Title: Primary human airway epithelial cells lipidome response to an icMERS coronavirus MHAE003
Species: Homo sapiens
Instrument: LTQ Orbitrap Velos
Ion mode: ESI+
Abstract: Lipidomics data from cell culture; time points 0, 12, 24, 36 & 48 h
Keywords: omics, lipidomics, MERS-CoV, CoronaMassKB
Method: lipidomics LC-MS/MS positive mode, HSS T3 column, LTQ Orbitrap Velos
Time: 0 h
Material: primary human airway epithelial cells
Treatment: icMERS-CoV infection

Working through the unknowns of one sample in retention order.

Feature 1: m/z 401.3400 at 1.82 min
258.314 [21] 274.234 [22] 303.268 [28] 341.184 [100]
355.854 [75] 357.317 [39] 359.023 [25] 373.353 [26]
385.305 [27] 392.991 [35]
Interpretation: Best ion formula, uncertain: C27H45O2+. Much of the strong signal is not assigned to this ion.

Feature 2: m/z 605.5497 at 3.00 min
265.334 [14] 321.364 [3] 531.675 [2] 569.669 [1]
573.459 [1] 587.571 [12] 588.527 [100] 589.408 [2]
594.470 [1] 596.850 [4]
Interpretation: The ion is C39H73O4+. A better scan would help confirm this.

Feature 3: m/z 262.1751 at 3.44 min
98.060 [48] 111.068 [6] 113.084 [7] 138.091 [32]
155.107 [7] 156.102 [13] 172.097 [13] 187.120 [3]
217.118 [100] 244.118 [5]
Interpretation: Mass differences fit C2H7N to 217.118. Tentative formulas, best first: C11H24N3O4+, score 0.18.
